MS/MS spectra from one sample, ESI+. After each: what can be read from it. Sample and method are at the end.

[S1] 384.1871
83.060,2 / 93.045,2 / 110.071,100 [C5H8N3+] / 111.074,2 / 136.087,3 / 138.066,4 [C6H8N3O+] / 164.081,2 / 181.108,6 [C8H13N4O+] / 225.098,1 / 235.082,2 / 247.128,1 / 253.093,19 [C10H13N4O4+] / 271.103,4 [C10H15N4O5+] / 348.166,2 / 384.187,10 [C16H26N5O6+ precursor]
Likely formula C16H25N5O6 ([M+H]+, ion C16H26N5O6+). Likely class: Polypeptides. Retention 0.4 min.
Possible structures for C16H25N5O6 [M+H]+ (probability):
- CC(C)CC(NC(=O)C(CC(=O)O)NC(=O)C(N)Cc1cnc[nH]1)C(=O)O, p=7%
- CCC(C)C(NC(=O)C(CC(=O)O)NC(=O)C(N)Cc1cnc[nH]1)C(=O)O, p=6%
- something else, p=87%

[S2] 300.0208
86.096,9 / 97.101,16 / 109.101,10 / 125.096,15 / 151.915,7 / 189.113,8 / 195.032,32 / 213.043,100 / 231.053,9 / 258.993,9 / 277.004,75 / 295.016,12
Small ions: 97.101 C7H13+, 86.096 C5H12N+. Retention 3.1 min.

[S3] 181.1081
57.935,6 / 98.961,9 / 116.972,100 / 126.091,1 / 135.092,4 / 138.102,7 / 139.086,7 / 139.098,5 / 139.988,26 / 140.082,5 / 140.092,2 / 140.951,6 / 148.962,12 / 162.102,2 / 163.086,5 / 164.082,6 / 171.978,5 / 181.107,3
Ion formula probably C8H13N4O+. This spectrum alone may not be enough to confirm it. Much of the strong signal is not assigned to this ion. Retention 11.7 min.

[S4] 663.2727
70.913,5 / 72.052,6 / 86.936,6 / 102.055,12 [C4H8NO2+] / 110.071,100 [C5H8N3+] / 136.076,9 [C8H10NO+] / 216.097,7 [C8H14N3O4+] / 239.114,14 [C10H15N4O3+] / 244.092,8 [C9H14N3O5+] / 257.124,10
Ion formula probably C28H39N8O11+. Retention 2.0 min.

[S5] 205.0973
75.057,3 / 80.947,4 / 84.960,7 / 113.963,18 / 118.065,5 [C8H8N+ (piece *c1c[nH]c2ccccc12)] / 144.081,8 [C10H10N+ loss of CH3NO2] / 146.060,100 [C9H8NO+ loss of C2H5NO] / 162.003,5 / 166.910,4 / 188.070,93 [C11H10NO2+ loss of NH3] / 192.188,4
[M+H]+ of C11H12N2O2, probably Tryptophan, NC(Cc1c[nH]c2ccccc12)C(=O)O. Retention 4.2 min.
Possible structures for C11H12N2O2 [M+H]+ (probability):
- Tryptophan, NC(Cc1c[nH]c2ccccc12)C(=O)O, p=81%
- something else, p=19%

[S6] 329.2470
81.070,10 [C6H9+] / 93.070,11 [C7H9+] / 95.085,7 [C7H11+] / 107.085,8 [C8H11+] / 119.086,13 [C9H11+] / 121.101,13 [C9H13+] / 133.101,17 [C10H13+] / 135.116,9 [C10H15+] / 138.990,8 / 145.100,10 [C11H13+] / 159.116,7 [C12H15+] / 163.149,8 [C12H19+] / 175.147,10 [C13H19+] / 176.125,7 / 205.123,9 [C13H17O2+] / 208.906,7 / 219.139,8 / 329.246,100 [C22H33O2+ precursor]
A weak lead: FA 22:6, C22H32O2, [M+H]+. Retention 7.7 min.

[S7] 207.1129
59.061,4 / 60.045,8 [C2H6NO+] / 69.052,4 / 70.029,8 [C3H4NO+] / 87.055,69 [C3H7N2O+] / 105.070,7 [C8H9+] / 113.153,4 / 117.877,4 / 120.081,95 [C8H10N+ loss of C3H5NO2] / 134.096,6 [C9H12N+ loss of C2H3NO2] / 144.081,100 [C10H10N+ loss of CH5NO2] / 146.097,5 [C10H12N+ loss of CH3NO2] / 162.091,79 [C10H12NO+ loss of CH3NO] / 207.112,45 [C11H15N2O2+ precursor]
Likely formula C11H14N2O2 ([M+H]+, ion C11H15N2O2+). Retention 0.8 min.
Possible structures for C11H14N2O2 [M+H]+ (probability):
- NC(=O)C1COC(c2ccccc2)CN1 (in silico), p=14%
- something else, p=86%

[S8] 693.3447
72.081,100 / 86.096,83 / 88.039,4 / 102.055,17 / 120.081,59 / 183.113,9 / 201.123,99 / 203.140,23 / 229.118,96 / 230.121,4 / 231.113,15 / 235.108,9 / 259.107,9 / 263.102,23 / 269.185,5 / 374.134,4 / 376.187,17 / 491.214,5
Small ions: 120.081 C8H10N+, 102.055 C4H8NO2+, 86.096 C5H12N+, 72.081 C4H10N+. Possible markers: 120.081 (phenylalanine immonium), 86.096 (leucine or isoleucine immonium). Retention 3.2 min.

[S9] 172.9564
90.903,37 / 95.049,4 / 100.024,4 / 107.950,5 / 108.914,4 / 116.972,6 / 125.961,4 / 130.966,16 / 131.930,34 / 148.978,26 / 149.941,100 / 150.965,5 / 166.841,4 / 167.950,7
Reads as inorganic or metal-containing ion. Retention 7.2 min.

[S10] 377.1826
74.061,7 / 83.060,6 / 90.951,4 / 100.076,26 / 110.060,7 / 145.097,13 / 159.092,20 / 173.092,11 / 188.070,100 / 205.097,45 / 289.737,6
Small ions: 173.092 C7H13N2O3+, 159.092 C10H11N2+, 145.097 C6H13N2O2+, 110.060 C6H8NO+, 100.076 C5H10NO+, 83.060 C4H7N2+, 74.061 C3H8NO+. Possible markers: 159.092 (tryptophan immonium). Retention 4.2 min.

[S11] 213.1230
56.965,8 / 70.065,100 [C4H8N+] / 88.076,11 [C4H10NO+] / 116.070,11 [C5H10NO2+ loss of C5H7NO] / 141.000,8 / 156.161,5 / 167.002,33 / 185.012,56 / 213.123,34 [C10H17N2O3+ precursor]
Likely formula C10H16N2O3 ([M+H]+, ion C10H17N2O3+). Likely class: Carboxylic acids and derivatives. Retention 0.9 min.
Possible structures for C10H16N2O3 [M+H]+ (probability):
- Pro-Pro, O=C(O)C1CCCN1C(=O)C1CCCN1, p=25%
- something else, p=75%

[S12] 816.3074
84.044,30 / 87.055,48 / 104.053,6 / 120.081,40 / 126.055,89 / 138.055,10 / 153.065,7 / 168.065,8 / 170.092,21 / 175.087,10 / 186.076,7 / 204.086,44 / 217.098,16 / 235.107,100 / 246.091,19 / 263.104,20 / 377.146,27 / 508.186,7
Small ions: 170.092 C7H12N3O2+, 168.065 C8H10NO3+, 138.055 C7H8NO2+, 126.055 C6H8NO2+, 120.081 C8H10N+, 87.055 C3H7N2O+, 84.044 C4H6NO+. Possible markers: 120.081 (phenylalanine immonium), 84.044 (glutamate or glutamine fragment). Retention 2.4 min.

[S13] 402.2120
102.091,4 / 123.116,37 [C9H15+] / 145.050,24 [C6H9O4+] / 202.107,100 [C9H16NO4+] / 219.126,4 / 402.213,41 [C19H32NO8+ precursor]
Likely formula C19H31NO8 ([M+H]+, ion C19H32NO8+). A better scan would help confirm this. Retention 2.1 min.
Possible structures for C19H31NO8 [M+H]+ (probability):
- CC1(C)CC(OC(=O)CCC(=O)O)CC(C)(C)N1CCOC(=O)CCC(=O)O (in silico), p=20%
- something else, p=80%

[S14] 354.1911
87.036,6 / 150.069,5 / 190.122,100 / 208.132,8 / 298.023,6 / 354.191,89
Tentative formulas, best first: C18H28NO6+ (65% of fragment height). Retention 2.3 min.

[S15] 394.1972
55.055,4 [C4H7+] / 55.070,3 / 72.081,100 [C4H10N+] / 84.044,4 [C4H6NO+] / 94.909,4 / 94.971,3 / 102.055,15 [C4H8NO2+] / 120.081,16 [C8H10N+] / 134.088,3 / 166.073,3 / 166.085,24 [C9H12NO2+] / 201.123,66 [C9H17N2O3+] / 229.119,28 [C10H17N2O4+] / 231.112,5 [C13H15N2O2+] / 277.119,13 [C14H17N2O4+]
[M+H]+ of C19H27N3O6; a weak lead is Val-Glu-Phe, CC(C)C(N)C(=O)NC(CCC(=O)O)C(=O)NC(Cc1ccccc1)C(=O)O or something close to it. Likely class: Carboxylic acids and derivatives. Retention 2.6 min.
Possible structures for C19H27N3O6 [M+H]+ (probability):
- Val-Glu-Phe, CC(C)C(N)C(=O)NC(CCC(=O)O)C(=O)NC(Cc1ccccc1)C(=O)O, p=70%
- something else, p=30%

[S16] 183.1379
65.949,5 / 95.086,9 [C7H11+ loss of C4H8O2] / 99.044,100 [C5H7O2+ loss of C6H12] / 105.034,7 / 113.059,8 [C6H9O2+ loss of C5H10] / 113.963,7 / 118.967,67 / 123.079,6 / 123.117,11 [C9H15+ loss of C2H4O2] / 150.957,6 / 165.128,7 [C11H17O+ loss of H2O] / 183.138,48 [C11H19O2+ precursor]
Likely formula C11H18O2 ([M+H]+, ion C11H19O2+). A better scan would help confirm this. Retention 5.1 min.
Possible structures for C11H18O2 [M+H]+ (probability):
- 6-(3-hexenyl)tetrahydro-2H-pyran-2-one, CCC=CCCC1CCCC(=O)O1, p=27%
- 2-hexyl-3-methyl-2H-furan-5-one, CCCCCCC1OC(=O)C=C1C, p=3%
- something else, p=70%

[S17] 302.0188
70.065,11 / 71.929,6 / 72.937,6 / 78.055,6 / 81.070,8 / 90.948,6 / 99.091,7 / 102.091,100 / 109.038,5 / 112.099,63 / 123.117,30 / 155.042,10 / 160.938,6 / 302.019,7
Small ions: 99.091 C5H11N2+, 81.070 C6H9+, 78.055 C2H8NO2+, 70.065 C4H8N+. Retention 1.0 min.

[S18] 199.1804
51.036,6 / 60.895,5 / 74.097,100 [C4H12N+] / 76.965,7 / 80.948,33 / 82.945,9 / 84.985,6 / 91.054,7 [C7H7+] / 100.076,15 [C5H10NO+ loss of C6H13N] / 117.960,8 / 199.181,27 [C11H23N2O+ precursor]
Ion formula probably C11H23N2O+. This spectrum alone may not be enough to confirm it. Retention 7.3 min.
Possible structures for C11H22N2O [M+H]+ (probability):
- 3-cyclohexyl-1,1-diethylurea, CCN(CC)C(=O)NC1CCCCC1, p=19%
- something else, p=81%

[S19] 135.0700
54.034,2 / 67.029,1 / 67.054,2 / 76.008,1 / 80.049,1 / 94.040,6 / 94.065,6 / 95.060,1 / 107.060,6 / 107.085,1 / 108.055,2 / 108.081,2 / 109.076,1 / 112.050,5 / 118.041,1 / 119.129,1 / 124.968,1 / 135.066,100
Small ions: 67.054 C5H7+. Retention 11.7 min.

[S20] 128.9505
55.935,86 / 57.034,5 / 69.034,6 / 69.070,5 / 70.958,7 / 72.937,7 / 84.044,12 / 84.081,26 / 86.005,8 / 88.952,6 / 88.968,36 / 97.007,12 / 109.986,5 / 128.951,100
Reads as inorganic or metal-containing ion. Retention 3.0 min.

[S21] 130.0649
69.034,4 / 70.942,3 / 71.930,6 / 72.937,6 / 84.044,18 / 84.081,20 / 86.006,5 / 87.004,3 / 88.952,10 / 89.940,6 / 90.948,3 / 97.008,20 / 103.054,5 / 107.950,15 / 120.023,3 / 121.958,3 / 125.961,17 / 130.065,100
Ion formula probably C9H8N+. Possibly formed in the source. Retention 3.2 min.

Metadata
Species: Mus musculus
MS platform: Q Exactive
Sample metadata: material: blood plasma; strain: C57BL/6N; treatment: vehicle (borate-buffered saline); social defeat: no (home cage control); method: C18 reverse phase, positive mode, Q Exactive; time: day 64; latitude and longitude as deposited: 40.10 N, 107.25 W; setting: normal light:dark cycle
Title: ONR Primary - plasma
Accession: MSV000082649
